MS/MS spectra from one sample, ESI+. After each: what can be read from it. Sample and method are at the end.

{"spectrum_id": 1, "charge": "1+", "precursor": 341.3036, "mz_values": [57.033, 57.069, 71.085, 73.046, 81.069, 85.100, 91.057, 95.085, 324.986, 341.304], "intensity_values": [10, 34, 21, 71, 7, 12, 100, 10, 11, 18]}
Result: Ion formula C21H41O3+; adduct and structure open. This scan alone may not settle the call. Much of the strong signal is not assigned to this ion. Eluted at 2.6 min.

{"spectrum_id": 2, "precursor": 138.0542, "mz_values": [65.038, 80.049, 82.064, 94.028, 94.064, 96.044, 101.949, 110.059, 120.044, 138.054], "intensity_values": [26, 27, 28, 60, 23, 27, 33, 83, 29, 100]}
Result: [M+H-H2O]+ of C7H9NO3; a weak lead is 1-(2-hydroxyethyl)pyrrole-2-carboxylic acid, O=C(O)c1cccn1CCO or something close to it. Eluted at 2.6 min.
Ranked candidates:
  1-(2-hydroxyethyl)pyrrole-2-carboxylic acid, O=C(O)c1cccn1CCO as [M+H-H2O]+: 27%
  4,5-dihydro-1H-pyrano[3,4-b]pyrrol-7-one, O=C1OCCc2cc[nH]c21 as [M+H]+: 3%
  something else: 70%
Peaks:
  65.038 C5H5+ (loss of C2H3NO2)
  80.049 C5H6N+ (loss of C2H2O2)
  82.064 C5H8N+ (loss of C2O2)
  94.028 C5H4NO+ (loss of C2H4O)
  94.064 C6H8N+ (loss of CO2)
  96.044 C5H6NO+ (loss of C2H2O)
  110.059 C6H8NO+ (loss of CO)
  120.044 C7H6NO+ (loss of H2O)
  138.054 C7H8NO2+ precursor

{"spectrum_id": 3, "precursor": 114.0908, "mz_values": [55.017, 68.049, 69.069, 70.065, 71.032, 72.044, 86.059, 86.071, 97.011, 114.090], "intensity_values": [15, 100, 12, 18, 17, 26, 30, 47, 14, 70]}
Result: Ion C6H12NO+, likely [M+H]+ of C6H11NO; structure open. Eluted at 2.6 min.
Ranked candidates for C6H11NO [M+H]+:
  Caprolactam, OC1=NCCCCC1: 33%
  2-imino-4-methylpentanal, CC(C)CC(=N)C=O: 5%
  2-iminohexanal, CCCCC(=N)C=O: 5%
  something else: 57%
Peaks:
  55.017 C3H3O+ (loss of C3H9N)
  68.049 C4H6N+ (loss of C2H6O)
  69.069 C5H9+ (loss of CH3NO)
  70.065 C4H8N+ (loss of C2H4O)
  72.044 C3H6NO+ (loss of C3H6)
  86.059 C4H8NO+ (loss of C2H4)
  114.090 C6H12NO+ precursor

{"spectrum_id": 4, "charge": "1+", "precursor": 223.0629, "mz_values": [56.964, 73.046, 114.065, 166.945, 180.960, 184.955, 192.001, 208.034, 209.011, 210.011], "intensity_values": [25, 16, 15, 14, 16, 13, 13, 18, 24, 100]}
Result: Unassigned. Eluted at 2.6 min.

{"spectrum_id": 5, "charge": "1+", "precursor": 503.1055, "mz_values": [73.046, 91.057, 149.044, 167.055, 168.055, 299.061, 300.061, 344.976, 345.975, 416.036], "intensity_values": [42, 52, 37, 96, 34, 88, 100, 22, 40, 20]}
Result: Likely siloxane background ion. Eluted at 2.6 min.

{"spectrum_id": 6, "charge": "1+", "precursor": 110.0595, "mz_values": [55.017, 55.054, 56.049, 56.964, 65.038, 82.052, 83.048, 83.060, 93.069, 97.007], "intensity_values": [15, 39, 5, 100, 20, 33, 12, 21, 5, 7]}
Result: Ion formula C6H8NO+; adduct and structure open. This scan alone may not settle the call. Much of the strong signal is not assigned to this ion. Eluted at 2.6 min.

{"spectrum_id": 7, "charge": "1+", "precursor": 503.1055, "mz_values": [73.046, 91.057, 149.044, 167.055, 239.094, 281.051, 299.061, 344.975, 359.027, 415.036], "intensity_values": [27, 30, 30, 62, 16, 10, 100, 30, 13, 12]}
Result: Likely siloxane background ion. Eluted at 2.6 min.

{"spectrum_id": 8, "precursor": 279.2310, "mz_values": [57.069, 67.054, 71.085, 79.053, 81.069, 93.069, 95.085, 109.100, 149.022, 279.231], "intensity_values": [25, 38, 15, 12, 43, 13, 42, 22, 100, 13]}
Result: Ion formula C18H31O2+; adduct and structure open. Class: Fatty Acyls. Eluted at 2.6 min.
Peaks:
  57.069 C4H9+
  67.054 C5H7+
  71.085 C5H11+
  79.053 C6H7+
  81.069 C6H9+
  93.069 C7H9+
  95.085 C7H11+
  109.100 C8H13+
  279.231 C18H31O2+ precursor

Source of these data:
Organism: Homo sapiens
Mass spectrometer: Orbitrap Fusion Lumos
Method: C18 HSS T3, positive mode
Group: suite 2 material A
Extract: cold ethanol protein precipitation
Material: plasma (NIST RM 8231 suite)
Study: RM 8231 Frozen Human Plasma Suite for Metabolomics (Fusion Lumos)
